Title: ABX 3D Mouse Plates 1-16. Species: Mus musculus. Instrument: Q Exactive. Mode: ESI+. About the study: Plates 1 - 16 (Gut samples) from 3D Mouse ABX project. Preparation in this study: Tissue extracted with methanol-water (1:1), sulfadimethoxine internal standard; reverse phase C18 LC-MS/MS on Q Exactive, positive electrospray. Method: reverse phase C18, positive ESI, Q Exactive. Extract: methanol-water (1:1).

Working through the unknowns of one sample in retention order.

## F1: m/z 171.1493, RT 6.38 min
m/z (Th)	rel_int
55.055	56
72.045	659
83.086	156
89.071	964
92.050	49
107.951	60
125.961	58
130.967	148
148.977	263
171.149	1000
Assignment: [M+H]+ of C9H18N2O; best candidate, uncertain: 3-Cyclohexyl-1,1-dimethylurea, CN(C)C(=O)NC1CCCCC1. (p = 0.58).
Peak formulas, by exact mass: m/z 55.055 C4H7+ | m/z 72.045 C3H6NO+ | m/z 83.086 C6H11+ | m/z 89.071 C3H9N2O+ | m/z 92.050 C6H6N+ | m/z 171.149 precursor
Candidates for C9H18N2O [M+H]+, with the chance of each: 3-Cyclohexyl-1,1-dimethylurea, CN(C)C(=O)NC1CCCCC1 0.58 | something else 0.42

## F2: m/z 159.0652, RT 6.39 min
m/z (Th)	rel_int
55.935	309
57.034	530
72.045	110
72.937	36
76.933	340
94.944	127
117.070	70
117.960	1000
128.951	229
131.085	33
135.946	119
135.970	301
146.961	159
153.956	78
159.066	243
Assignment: C7H11O4+; most likely C7H10O4 as [M+H]+. No structure assigned.

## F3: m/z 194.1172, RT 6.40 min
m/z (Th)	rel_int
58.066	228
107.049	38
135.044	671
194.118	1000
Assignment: [M]+ of C11H16NO2; best candidate, uncertain: (4-carboxyphenyl)methyl-trimethylazanium, C[N+](C)(C)Cc1ccc(C(=O)O)cc1. (p = 0.58).
Peak formulas, by exact mass: m/z 58.066 C3H8N+ | m/z 107.049 C7H7O+ | m/z 135.044 C8H7O2+ | m/z 194.118 precursor
Candidates for C11H16NO2 [M]+, with the chance of each: (4-carboxyphenyl)methyl-trimethylazanium, C[N+](C)(C)Cc1ccc(C(=O)O)cc1 0.58 | (3-carboxyphenyl)methyl-trimethylazanium, C[N+](C)(C)Cc1cccc(C(=O)O)c1 0.06 | something else 0.36

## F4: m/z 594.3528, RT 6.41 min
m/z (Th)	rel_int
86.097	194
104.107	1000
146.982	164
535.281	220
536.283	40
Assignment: Tentatively the lipid LPC 22:4 (C30H54NO7P, [M+Na]+). (p = 0.62).
Peak formulas, by exact mass: m/z 86.097 C5H12N+ | m/z 104.107 C5H14NO+ | m/z 146.982 C2H5NaO4P+ | m/z 535.281 C27H45NaO7P+

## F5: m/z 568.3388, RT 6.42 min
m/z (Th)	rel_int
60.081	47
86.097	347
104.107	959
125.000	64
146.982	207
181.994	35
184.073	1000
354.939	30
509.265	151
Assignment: Tentatively the lipid LPC 22:6 (C30H50NO7P, [M+H]+). (p = 0.55).
Peak formulas, by exact mass: m/z 60.081 C3H10N+ | m/z 86.097 C5H12N+ | m/z 104.107 C5H14NO+ | m/z 125.000 C2H6O4P+ | m/z 184.073 C5H15NO4P+ | m/z 509.265 C27H42O7P+

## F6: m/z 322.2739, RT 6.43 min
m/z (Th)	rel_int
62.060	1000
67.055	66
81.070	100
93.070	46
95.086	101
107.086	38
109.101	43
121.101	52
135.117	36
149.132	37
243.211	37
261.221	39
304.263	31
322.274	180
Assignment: Tentatively the lipid NAE 18:3 (C20H35NO2, [M+H]+). (p = 0.98).
Peak formulas, by exact mass: m/z 62.060 C2H8NO+ | m/z 67.055 C5H7+ | m/z 81.070 C6H9+ | m/z 93.070 C7H9+ | m/z 95.086 C7H11+ | m/z 109.101 C8H13+ | m/z 121.101 C9H13+ | m/z 322.274 precursor

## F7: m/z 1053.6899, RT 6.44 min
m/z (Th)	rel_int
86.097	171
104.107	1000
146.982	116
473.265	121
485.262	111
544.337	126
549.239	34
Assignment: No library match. No formula scored well. Low-mass fragments fit 104.107 C5H14NO+, 86.097 C5H12N+.

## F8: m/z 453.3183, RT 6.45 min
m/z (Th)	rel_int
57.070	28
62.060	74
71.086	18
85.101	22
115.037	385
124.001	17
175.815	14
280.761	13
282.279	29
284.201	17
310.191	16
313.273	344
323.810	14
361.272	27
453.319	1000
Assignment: The ion is C24H46NaO6+. This scan alone may not settle the call. (p = 0.90).
Peak formulas, by exact mass: m/z 57.070 C4H9+ | m/z 71.086 C5H11+ | m/z 85.101 C6H13+ | m/z 115.037 C3H8NaO3+ | m/z 313.273 C19H37O3+ | m/z 361.272 C21H38NaO3+ | m/z 453.319 precursor

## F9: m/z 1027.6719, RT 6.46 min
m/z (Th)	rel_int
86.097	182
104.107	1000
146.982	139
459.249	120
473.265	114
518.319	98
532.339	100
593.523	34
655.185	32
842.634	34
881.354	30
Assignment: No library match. No formula scored well. Low-mass fragments fit 104.107 C5H14NO+, 86.097 C5H12N+.

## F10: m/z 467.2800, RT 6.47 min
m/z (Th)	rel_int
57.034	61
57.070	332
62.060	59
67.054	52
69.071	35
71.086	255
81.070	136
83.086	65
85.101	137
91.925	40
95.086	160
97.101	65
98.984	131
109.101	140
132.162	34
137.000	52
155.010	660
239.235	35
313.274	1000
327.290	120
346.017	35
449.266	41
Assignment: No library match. No formula scored well. Low-mass fragments fit 109.101 C8H13+, 97.101 C7H13+, 95.086 C7H11+, 85.101 C6H13+, 83.086 C6H11+, 81.070 C6H9+, 71.086 C5H11+, 67.054 C5H7+, 62.060 C2H8NO+, 57.070 C4H9+, 57.034 C3H5O+.

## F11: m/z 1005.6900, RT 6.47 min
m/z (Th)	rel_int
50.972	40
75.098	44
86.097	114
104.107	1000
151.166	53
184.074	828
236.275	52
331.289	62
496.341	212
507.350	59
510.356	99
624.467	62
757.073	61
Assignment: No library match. No formula scored well. Low-mass fragments fit 104.107 C5H14NO+, 86.097 C5H12N+.

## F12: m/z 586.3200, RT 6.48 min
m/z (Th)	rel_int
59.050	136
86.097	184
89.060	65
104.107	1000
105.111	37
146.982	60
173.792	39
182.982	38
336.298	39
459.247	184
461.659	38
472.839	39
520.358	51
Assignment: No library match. No formula scored well. Low-mass fragments fit 104.107 C5H14NO+, 89.060 C4H9O2+, 86.097 C5H12N+, 59.050 C3H7O+.

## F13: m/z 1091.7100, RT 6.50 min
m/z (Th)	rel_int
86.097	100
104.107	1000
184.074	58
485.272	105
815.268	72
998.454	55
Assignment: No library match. No formula scored well. Low-mass fragments fit 104.107 C5H14NO+, 86.097 C5H12N+.

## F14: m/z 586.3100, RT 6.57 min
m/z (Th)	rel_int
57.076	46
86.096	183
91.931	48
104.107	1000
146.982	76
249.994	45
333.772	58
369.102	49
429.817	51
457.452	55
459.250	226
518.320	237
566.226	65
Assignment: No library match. No formula scored well. Low-mass fragments fit 104.107 C5H14NO+, 86.096 C5H12N+.

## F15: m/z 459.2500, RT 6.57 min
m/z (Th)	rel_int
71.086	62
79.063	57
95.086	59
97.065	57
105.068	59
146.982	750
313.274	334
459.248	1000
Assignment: C21H41NaO7P+; most likely C21H41O7P as [M+Na]+. No structure assigned. Class: Glycerophospholipids. (p = 0.75).
Peak formulas, by exact mass: m/z 71.086 C5H11+ | m/z 95.086 C7H11+ | m/z 97.065 C6H9O+ | m/z 146.982 C2H5NaO4P+ | m/z 313.274 C19H37O3+ | m/z 459.248 precursor
Candidates for C21H41O7P [M+Na]+, with the chance of each: C=COP(=O)(O)OCC(O)COC(=O)CCCCCCCCCCCCCCC 0.25 | CCCCCCCCCCCCCCCC(=O)OCC(O)COP1(=O)OCCO1 (in silico) 0.10 | something else 0.65
